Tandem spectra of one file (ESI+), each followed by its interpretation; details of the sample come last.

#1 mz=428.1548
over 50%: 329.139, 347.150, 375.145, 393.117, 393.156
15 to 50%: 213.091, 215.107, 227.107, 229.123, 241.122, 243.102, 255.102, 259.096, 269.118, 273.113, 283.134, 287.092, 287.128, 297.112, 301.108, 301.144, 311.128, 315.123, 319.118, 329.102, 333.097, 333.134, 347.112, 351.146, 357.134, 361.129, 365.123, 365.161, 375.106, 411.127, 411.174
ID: Ion C19H26NO10+, likely [M+NH4]+ of C19H22O10; structure open. Eluted at 4.5 min.
Assigned peaks: 365.123 C18H21O8+ | 351.146 C18H23O7+ | 333.134 C18H21O6+ | 333.097 C17H17O7+ | 329.102 C18H17O6+ | 319.118 C17H19O6+ | 315.123 C18H19O5+ | 301.144 C18H21O4+ | 301.108 C17H17O5+ | 297.112 C18H17O4+ | 287.128 C17H19O4+ | 287.092 C16H15O5+ | 283.134 C18H19O3+ | 273.113 C16H17O4+ | 269.118 C17H17O3+ | 255.102 C16H15O3+ | 243.102 C15H15O3+ | 241.122 C16H17O2+ | 229.123 C15H17O2+ | 227.107 C15H15O2+ | 215.107 C14H15O2+ | 213.091 C14H13O2+

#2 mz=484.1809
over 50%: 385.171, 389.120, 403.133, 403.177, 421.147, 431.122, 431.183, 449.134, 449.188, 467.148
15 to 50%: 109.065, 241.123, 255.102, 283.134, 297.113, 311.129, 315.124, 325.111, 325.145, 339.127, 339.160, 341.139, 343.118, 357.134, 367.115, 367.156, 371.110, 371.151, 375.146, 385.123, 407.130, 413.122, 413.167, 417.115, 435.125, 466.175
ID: Ion C22H30NO11+, likely [M+NH4]+ of C22H26O11; structure open. Eluted at 4.5 min.

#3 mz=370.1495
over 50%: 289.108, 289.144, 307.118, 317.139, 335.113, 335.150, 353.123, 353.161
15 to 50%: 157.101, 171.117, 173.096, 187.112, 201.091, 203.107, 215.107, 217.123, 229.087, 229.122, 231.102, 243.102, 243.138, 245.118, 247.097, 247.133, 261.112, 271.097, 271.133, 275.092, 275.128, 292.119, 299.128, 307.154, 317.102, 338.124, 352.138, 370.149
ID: The ion is C17H24NO8+. Eluted at 4.5 min.
Assigned peaks: 370.149 C17H24NO8+ (precursor) | 353.123 C17H21O8+ | 338.124 C16H20NO7+ | 335.113 C17H19O7+ | 317.102 C17H17O6+ | 307.118 C16H19O6+ | 292.119 C15H18NO5+ | 289.108 C16H17O5+ | 275.128 C16H19O4+ | 275.092 C15H15O5+ | 271.097 C16H15O4+ | 261.112 C15H17O4+ | 247.133 C15H19O3+ | 247.097 C14H15O4+ | 245.118 C15H17O3+ | 243.138 C16H19O2+ | 243.102 C15H15O3+ | 231.102 C14H15O3+ | 229.122 C15H17O2+ | 229.087 C14H13O3+ | 217.123 C14H17O2+ | 215.107 C14H15O2+ | 203.107 C13H15O2+ | 201.091 C13H13O2+ | 187.112 C13H15O+ | 171.117 C13H15+ | 157.101 C12H13+

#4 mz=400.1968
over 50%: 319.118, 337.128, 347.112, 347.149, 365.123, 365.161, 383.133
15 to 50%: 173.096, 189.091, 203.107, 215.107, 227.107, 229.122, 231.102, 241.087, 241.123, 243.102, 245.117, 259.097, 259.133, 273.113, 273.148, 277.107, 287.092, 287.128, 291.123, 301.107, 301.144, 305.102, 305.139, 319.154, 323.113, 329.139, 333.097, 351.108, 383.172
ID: Ion C19H30NO8+, likely [M+NH4]+ of C19H26O8; structure open. Eluted at 4.5 min.
Assigned peaks: 383.172 C19H27O8+ | 365.161 C19H25O7+ | 347.149 C19H23O6+ | 337.128 C17H21O7+ | 329.139 C19H21O5+ | 323.113 C16H19O7+ | 319.154 C18H23O5+ | 319.118 C17H19O6+ | 305.139 C17H21O5+ | 305.102 C16H17O6+ | 301.144 C18H21O4+ | 301.107 C17H17O5+ | 291.123 C16H19O5+ | 287.128 C17H19O4+ | 287.092 C16H15O5+ | 273.113 C16H17O4+ | 259.133 C16H19O3+ | 241.123 C16H17O2+ | 215.107 C14H15O2+ | 203.107 C13H15O2+ | 189.091 C12H13O2+

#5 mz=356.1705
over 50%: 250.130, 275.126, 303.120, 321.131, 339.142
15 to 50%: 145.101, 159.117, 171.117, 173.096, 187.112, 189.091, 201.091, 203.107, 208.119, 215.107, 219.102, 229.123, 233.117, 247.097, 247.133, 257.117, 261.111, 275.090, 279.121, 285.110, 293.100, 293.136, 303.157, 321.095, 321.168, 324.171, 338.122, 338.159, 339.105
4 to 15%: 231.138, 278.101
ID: The ion is C17H26NO7+. A better scan would help confirm this. Eluted at 4.5 min.

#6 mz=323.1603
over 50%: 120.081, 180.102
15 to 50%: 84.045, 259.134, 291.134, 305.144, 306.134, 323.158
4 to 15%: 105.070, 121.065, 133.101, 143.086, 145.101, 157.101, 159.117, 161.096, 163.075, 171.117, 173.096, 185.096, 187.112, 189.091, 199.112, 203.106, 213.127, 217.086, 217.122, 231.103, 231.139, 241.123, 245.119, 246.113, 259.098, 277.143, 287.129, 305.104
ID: Ion C16H23N2O5+, likely [M+H]+ of C16H22N2O5; structure open. A better scan would help confirm this. Eluted at 4.7 min.
Assigned peaks: 323.158 C16H23N2O5+ (precursor) | 306.134 C16H20NO5+ | 291.134 C15H19N2O4+ | 259.098 C15H15O4+ | 246.113 C14H16NO3+ | 231.139 C15H19O2+ | 231.103 C14H15O3+ | 213.127 C15H17O+ | 203.106 C13H15O2+ | 199.112 C14H15O+ | 187.112 C13H15O+ | 185.096 C13H13O+ | 180.102 C10H14NO2+ | 171.117 C13H15+ | 163.075 C10H11O2+ | 161.096 C11H13O+ | 159.117 C12H15+ | 157.101 C12H13+ | 145.101 C11H13+ | 143.086 C11H11+ | 133.101 C10H13+ | 121.065 C8H9O+ | 120.081 C8H10N+ | 105.070 C8H9+ | 84.045 C4H6NO+

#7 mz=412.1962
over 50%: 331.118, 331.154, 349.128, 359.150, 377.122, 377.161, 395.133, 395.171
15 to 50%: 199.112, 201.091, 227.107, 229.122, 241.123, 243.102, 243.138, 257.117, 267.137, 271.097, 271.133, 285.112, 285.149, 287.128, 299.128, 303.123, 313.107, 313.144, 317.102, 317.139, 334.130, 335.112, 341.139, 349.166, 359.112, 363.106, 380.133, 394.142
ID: Losses from the precursor: NH3 to 395.171, H2O + NH3 to 377.161. Formula: undetermined. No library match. Eluted at 4.7 min.

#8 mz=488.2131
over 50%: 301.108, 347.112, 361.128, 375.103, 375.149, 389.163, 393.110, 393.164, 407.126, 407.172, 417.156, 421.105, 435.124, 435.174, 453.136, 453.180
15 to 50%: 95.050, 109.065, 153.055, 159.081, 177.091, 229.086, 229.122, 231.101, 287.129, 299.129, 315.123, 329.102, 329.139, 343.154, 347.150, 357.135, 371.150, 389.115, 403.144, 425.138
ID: Ion formula probably C22H34NO11+. Eluted at 4.7 min.

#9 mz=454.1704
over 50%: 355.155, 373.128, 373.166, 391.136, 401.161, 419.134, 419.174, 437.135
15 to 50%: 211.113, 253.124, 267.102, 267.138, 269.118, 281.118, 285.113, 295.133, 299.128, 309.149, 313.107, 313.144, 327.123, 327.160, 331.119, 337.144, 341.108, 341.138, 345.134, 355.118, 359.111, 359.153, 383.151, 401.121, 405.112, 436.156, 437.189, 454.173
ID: Ion C21H28NO10+, likely [M+NH4]+ of C21H24O10; structure open. A better scan would help confirm this. Eluted at 4.7 min.
Assigned peaks: 454.173 C21H28NO10+ (precursor) | 419.134 C21H23O9+ | 373.128 C20H21O7+ | 355.118 C20H19O6+ | 345.134 C19H21O6+ | 331.119 C18H19O6+ | 327.160 C20H23O4+ | 327.123 C19H19O5+ | 313.144 C19H21O4+ | 313.107 C18H17O5+ | 309.149 C20H21O3+ | 299.128 C18H19O4+ | 295.133 C19H19O3+ | 285.113 C17H17O4+ | 281.118 C18H17O3+ | 269.118 C17H17O3+ | 267.138 C18H19O2+ | 253.124 C17H17O2+ | 211.113 C15H15O+

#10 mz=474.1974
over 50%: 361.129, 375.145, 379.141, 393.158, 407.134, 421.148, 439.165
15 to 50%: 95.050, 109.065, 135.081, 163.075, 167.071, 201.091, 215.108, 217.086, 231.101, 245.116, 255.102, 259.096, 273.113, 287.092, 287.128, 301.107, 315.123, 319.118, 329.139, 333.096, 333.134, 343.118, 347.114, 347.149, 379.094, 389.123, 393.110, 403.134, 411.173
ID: Ion C21H32NO11+, likely [M+NH4]+ of C21H28O11; structure open. Eluted at 4.7 min.

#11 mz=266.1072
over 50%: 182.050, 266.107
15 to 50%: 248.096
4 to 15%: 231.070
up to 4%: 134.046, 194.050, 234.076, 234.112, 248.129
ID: Likely CSc1nc(NCC=C(C)CO)c2[nH]cnc2n1 (C11H15N5OS, [M+H]+). Class: Imidazopyrimidines. Eluted at 4.7 min.
Structure candidates for C11H15N5OS [M+H]+, most likely first: CSc1nc(NCC=C(C)CO)c2[nH]cnc2n1 80% | none of these 20%
Assigned peaks: 266.107 C11H16N5OS+ (precursor) | 248.096 C11H14N5S+ | 231.070 C11H11N4S+ | 182.050 C6H8N5S+ from *Nc1nc(SC)nc2nc[nH]c12

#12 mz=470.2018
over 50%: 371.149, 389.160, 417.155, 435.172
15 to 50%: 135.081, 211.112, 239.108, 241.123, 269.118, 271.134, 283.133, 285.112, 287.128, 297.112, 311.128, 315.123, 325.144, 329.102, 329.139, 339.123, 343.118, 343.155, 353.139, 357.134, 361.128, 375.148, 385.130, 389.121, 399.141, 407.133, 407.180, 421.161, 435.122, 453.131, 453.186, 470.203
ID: The ion is C22H32NO10+. Eluted at 4.7 min.
Assigned peaks: 470.203 C22H32NO10+ (precursor) | 417.155 C22H25O8+ | 407.180 C17H29NO10+• | 389.160 C21H25O7+ | 385.130 C21H21O7+ | 371.149 C21H23O6+ | 357.134 C20H21O6+ | 353.139 C21H21O5+ | 343.155 C20H23O5+ | 343.118 C19H19O6+ | 339.123 C20H19O5+ | 329.139 C19H21O5+ | 325.144 C20H21O4+ | 311.128 C19H19O4+ | 287.128 C17H19O4+ | 271.134 C17H19O3+ | 241.123 C16H17O2+ | 239.108 C16H15O2+ | 211.112 C15H15O+ | 135.081 C9H11O+

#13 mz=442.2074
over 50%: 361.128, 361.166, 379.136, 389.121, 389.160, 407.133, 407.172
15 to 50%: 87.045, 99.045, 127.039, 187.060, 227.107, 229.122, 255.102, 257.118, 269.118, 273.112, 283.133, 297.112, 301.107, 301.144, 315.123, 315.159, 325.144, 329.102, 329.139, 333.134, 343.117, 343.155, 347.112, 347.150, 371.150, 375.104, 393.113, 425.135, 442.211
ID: Ion C21H32NO9+, likely [M+NH4]+ of C21H28O9; structure open. Eluted at 4.8 min.
Assigned peaks: 442.211 C21H32NO9+ (precursor) | 407.172 C21H27O8+ | 389.160 C21H25O7+ | 371.150 C21H23O6+ | 361.166 C20H25O6+ | 347.150 C19H23O6+ | 347.112 C18H19O7+ | 343.155 C20H23O5+ | 333.134 C18H21O6+ | 329.139 C19H21O5+ | 325.144 C20H21O4+ | 315.159 C19H23O4+ | 315.123 C18H19O5+ | 301.144 C18H21O4+ | 297.112 C18H17O4+ | 283.133 C18H19O3+ | 227.107 C15H15O2+ | 187.060 C8H11O5+ | 127.039 C6H7O3+ | 99.045 C5H7O2+ | 87.045 C4H7O2+

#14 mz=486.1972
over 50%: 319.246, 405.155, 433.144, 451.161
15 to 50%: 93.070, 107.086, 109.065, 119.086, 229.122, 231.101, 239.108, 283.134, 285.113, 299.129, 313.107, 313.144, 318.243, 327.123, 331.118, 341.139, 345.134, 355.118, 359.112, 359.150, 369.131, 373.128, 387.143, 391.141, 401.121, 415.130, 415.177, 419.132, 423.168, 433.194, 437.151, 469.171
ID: The ion is C22H32NO11+. Eluted at 4.8 min.
Assigned peaks: 469.171 C22H29O11+ | 451.161 C22H27O10+ | 433.194 C19H31NO10+• | 405.155 C21H25O8+ | 391.141 C20H23O8+ | 373.128 C20H21O7+ | 359.150 C20H23O6+ | 355.118 C20H19O6+ | 345.134 C19H21O6+ | 341.139 C20H21O5+ | 327.123 C19H19O5+ | 313.144 C19H21O4+ | 239.108 C16H15O2+ | 119.086 C9H11+ | 109.065 C7H9O+ | 107.086 C8H11+ | 93.070 C7H9+

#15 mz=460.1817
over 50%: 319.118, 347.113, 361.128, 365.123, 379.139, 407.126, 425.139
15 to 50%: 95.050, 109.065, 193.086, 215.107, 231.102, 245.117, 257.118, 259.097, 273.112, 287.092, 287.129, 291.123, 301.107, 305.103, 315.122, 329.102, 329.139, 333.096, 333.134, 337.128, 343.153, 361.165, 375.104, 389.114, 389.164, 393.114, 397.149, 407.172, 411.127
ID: Ion C20H30NO11+, likely [M+NH4]+ of C20H26O11; structure open. Eluted at 4.8 min.
Assigned peaks: 397.149 C19H25O9+ | 379.139 C19H23O8+ | 365.123 C18H21O8+ | 361.128 C19H21O7+ | 347.113 C18H19O7+ | 337.128 C17H21O7+ | 333.134 C18H21O6+ | 329.139 C19H21O5+ | 329.102 C18H17O6+ | 319.118 C17H19O6+ | 301.107 C17H17O5+ | 291.123 C16H19O5+ | 287.129 C17H19O4+ | 245.117 C15H17O3+ | 231.102 C14H15O3+ | 215.107 C14H15O2+ | 109.065 C7H9O+ | 95.050 C6H7O+

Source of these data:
Source given for the study: environmental samples
Mass spectrometer: Q Exactive
Study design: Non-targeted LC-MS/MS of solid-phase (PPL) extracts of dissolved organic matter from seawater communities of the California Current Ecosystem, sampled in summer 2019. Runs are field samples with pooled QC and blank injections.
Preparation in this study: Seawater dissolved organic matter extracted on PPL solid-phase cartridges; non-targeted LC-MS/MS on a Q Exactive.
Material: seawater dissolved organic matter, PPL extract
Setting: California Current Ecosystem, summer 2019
Extract: PPL solid-phase extraction
Project: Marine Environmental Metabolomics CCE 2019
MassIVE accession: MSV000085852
